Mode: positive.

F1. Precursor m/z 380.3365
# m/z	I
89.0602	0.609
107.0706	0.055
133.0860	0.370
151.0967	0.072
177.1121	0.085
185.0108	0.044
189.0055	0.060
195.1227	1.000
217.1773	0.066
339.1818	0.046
Tentatively 3,6,9,12-Tetraoxatetracosan-1-ol, CCCCCCCCCCCCOCCOCCOCCOCCO or a related isomer (C20H42O5, [M+NH4]+). Observed at 947 s.
Possible structures for C20H42O5 [M+NH4]+ (probability): 3,6,9,12-Tetraoxatetracosan-1-ol, CCCCCCCCCCCCOCCOCCOCCOCCO, p=0.68; 2-[2-[2-(2-dodecan-2-yloxyethoxy)ethoxy]ethoxy]ethanol, CCCCCCCCCCC(C)OCCOCCOCCOCCO, p=0.09; 2-[2-[2-(2-dodecan-3-yloxyethoxy)ethoxy]ethoxy]ethanol, CCCCCCCCCC(CC)OCCOCCOCCOCCO, p=0.06; something else, p=0.17
Fragment ions: 107.0706: C4H11O3+; 151.0967: C6H15O4+; 195.1227: C8H19O5+

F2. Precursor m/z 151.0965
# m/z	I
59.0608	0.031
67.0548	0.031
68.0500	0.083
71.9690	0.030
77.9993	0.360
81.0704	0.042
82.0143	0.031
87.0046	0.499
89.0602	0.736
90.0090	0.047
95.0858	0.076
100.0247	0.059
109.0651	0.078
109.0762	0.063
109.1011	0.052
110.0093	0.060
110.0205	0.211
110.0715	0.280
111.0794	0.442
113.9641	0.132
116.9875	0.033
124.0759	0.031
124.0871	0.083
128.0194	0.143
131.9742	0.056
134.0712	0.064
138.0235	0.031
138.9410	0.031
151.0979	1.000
Best ion formula, uncertain: C6H15O4+. This spectrum alone may not be enough to confirm it. Much of the strong signal is not assigned to this ion. Observed at 944 s.

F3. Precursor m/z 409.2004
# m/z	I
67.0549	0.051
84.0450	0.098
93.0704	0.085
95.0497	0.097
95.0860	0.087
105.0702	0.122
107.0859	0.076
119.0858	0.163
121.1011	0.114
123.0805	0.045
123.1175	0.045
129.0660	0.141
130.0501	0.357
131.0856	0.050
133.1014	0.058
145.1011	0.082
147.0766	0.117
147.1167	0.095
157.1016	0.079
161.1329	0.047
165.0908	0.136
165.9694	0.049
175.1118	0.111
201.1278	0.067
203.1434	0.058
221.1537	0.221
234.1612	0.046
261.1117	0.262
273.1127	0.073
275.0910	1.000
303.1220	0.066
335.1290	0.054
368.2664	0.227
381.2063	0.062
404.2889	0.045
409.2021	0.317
The ion is C25H29O5+. This scan alone may not settle the call. Observed at 940 s.

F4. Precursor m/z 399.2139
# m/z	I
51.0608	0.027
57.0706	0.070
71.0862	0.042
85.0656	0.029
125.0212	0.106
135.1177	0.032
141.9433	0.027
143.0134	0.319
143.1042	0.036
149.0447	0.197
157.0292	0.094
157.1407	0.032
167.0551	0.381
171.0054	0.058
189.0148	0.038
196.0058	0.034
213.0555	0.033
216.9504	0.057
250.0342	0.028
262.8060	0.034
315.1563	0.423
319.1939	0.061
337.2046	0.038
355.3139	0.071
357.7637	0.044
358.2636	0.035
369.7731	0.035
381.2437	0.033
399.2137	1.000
Best ion formula, uncertain: C22H32NaO5+. Observed at 943 s.

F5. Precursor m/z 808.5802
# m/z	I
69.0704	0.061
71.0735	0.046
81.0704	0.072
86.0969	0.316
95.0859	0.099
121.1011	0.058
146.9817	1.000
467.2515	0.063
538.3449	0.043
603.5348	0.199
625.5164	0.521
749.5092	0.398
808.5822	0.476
C44H84NNaO8P+; most likely C44H84NO8P as [M+Na]+. No structure assigned. Observed at 947 s.
Fragment ions: 69.0704: C5H9+; 81.0704: C6H9+; 86.0969: C5H12N+; 95.0859: C7H11+; 121.1011: C9H13+; 146.9817: C2H5NaO4P+; 749.5092: C41H75NaO8P+ (loss of C3H9N); 808.5822: precursor

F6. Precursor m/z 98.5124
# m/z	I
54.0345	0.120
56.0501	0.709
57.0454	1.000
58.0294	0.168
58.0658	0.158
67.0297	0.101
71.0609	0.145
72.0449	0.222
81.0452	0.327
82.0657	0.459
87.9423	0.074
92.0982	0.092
Unknown. Observed at 945 s.

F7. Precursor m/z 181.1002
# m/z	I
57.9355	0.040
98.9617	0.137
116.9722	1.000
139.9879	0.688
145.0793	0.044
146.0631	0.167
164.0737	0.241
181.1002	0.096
Best ion formula, uncertain: C6H17N2O2S+. This spectrum alone may not be enough to confirm it. Much of the strong signal is not assigned to this ion. Observed at 942 s.

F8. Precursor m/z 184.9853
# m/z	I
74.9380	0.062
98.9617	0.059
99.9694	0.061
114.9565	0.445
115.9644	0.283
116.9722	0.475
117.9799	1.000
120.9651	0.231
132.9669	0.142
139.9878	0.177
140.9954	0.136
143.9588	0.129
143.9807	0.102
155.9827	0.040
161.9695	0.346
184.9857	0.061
Reads as inorganic or metal-containing ion. Observed at 946 s.

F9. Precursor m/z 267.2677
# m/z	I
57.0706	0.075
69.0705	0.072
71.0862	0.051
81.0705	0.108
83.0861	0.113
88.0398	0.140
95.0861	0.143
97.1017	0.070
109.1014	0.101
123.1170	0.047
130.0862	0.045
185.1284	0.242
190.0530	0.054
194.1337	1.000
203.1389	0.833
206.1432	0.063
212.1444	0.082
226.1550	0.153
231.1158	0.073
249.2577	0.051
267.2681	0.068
Fragments with one fitting formula: 109.1014 C8H13+, 97.1017 C7H13+, 95.0861 C7H11+, 83.0861 C6H11+, 81.0705 C6H9+, 71.0862 C5H11+, 69.0705 C5H9+, 57.0706 C4H9+. Observed at 947 s.

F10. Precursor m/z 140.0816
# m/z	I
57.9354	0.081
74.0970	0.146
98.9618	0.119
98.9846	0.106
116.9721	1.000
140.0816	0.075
Best ion formula, uncertain: C6H10N3O+. This scan alone may not settle the call. Much of the strong signal is not assigned to this ion. Observed at 942 s.

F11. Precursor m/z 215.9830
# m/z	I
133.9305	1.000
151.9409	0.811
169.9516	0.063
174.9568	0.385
Reads as inorganic or metal-containing ion. Observed at 945 s.

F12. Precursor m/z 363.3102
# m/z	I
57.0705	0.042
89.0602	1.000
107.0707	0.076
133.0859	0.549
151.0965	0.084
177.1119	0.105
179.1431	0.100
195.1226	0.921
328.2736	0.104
Tentatively 3,6,9,12-Tetraoxatetracosan-1-ol, CCCCCCCCCCCCOCCOCCOCCOCCO or a related isomer (C20H42O5, [M+H]+). Likely class: Organooxygen compounds. Observed at 947 s.
Possible structures for C20H42O5 [M+H]+ (probability): 3,6,9,12-Tetraoxatetracosan-1-ol, CCCCCCCCCCCCOCCOCCOCCOCCO, p=0.50; 2-[2-[2-(2-dodecan-2-yloxyethoxy)ethoxy]ethoxy]ethanol, CCCCCCCCCCC(C)OCCOCCOCCOCCO, p=0.08; something else, p=0.42
Fragment ions: 57.0705: C4H9+; 107.0707: C4H11O3+; 151.0965: C6H15O4+; 179.1431: C12H19O+; 195.1226: C8H19O5+

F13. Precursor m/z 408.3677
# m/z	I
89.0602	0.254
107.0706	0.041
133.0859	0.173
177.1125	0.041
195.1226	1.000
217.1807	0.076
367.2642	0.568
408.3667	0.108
C22H50NO5+; most likely C22H46O5 as [M+NH4]+. No structure assigned. Likely class: Organooxygen compounds. Observed at 947 s.
Possible structures for C22H46O5 [M+NH4]+ (probability): 2-[2-[2-(2-tetradecoxyethoxy)ethoxy]ethoxy]ethanol, CCCCCCCCCCCCCCOCCOCCOCCOCCO, p=0.15; CCCCCCCCCCCCC(C)OCCOCCOCCOCCO (in silico), p=0.03; something else, p=0.82
Fragment ions: 107.0706: C4H11O3+; 195.1226: C8H19O5+; 217.1807: C12H25O3+; 408.3667: precursor

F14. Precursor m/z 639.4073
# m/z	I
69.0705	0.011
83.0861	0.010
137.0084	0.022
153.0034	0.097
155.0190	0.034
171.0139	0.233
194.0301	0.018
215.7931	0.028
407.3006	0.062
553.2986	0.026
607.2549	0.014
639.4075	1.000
Best ion formula, uncertain: C33H60NaO10+. Observed at 944 s.
Fragment ions: 69.0705: C5H9+; 83.0861: C6H11+; 137.0084: C3H5O6+; 153.0034: C3H5O7+; 155.0190: C3H7O7+; 171.0139: C3H7O8+; 407.3006: C21H43O7+; 553.2986: C27H46NaO10+ (loss of C6H14); 639.4075: precursor

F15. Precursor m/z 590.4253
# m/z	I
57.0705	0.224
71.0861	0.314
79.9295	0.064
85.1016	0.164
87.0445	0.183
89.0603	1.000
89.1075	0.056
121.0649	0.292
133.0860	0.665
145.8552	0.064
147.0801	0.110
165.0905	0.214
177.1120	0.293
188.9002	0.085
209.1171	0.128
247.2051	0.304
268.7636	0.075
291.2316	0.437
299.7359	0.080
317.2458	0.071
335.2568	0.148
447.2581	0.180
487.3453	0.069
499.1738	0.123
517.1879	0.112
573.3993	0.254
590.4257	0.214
Tentatively CCCCCCCCCc1ccc(OCCOCCOCCOCCOCCOCCOCCOCCO)cc1 or a related isomer (C31H56O9, [M+NH4]+). Likely class: Phenol ethers. Observed at 945 s.
Possible structures for C31H56O9 [M+NH4]+ (probability): CCCCCCCCCc1ccc(OCCOCCOCCOCCOCCOCCOCCOCCO)cc1, p=0.42; CCCCCCC(C)(C)c1ccc(OCCOCCOCCOCCOCCOCCOCCOCCO)cc1, p=0.07; CCC(C)CCC(CC)c1ccc(OCCOCCOCCOCCOCCOCCOCCOCCO)cc1, p=0.03; something else, p=0.48
Fragment ions: 57.0705: C4H9+; 71.0861: C5H11+; 85.1016: C6H13+; 87.0445: C4H7O2+; 121.0649: C8H9O+; 147.0801: C10H11O+; 209.1171: C12H17O3+; 291.2316: C19H31O2+; 487.3453: C30H47O5+; 573.3993: C31H57O9+ (loss of NH3); 590.4257: precursor

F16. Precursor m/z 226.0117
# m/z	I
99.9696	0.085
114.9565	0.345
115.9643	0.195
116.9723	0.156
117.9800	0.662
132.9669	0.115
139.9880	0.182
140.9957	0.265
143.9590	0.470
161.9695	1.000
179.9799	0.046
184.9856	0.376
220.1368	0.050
Reads as inorganic or metal-containing ion. Observed at 943 s.

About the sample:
Source: Spodoptera frugiperda fed on Gossypium (cotton)
Acquired on: Q Exactive
Preparation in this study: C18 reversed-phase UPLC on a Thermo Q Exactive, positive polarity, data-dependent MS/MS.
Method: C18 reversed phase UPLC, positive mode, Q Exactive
Material: larval faeces
Data set: Massive Cotton pos gutcontent faeces
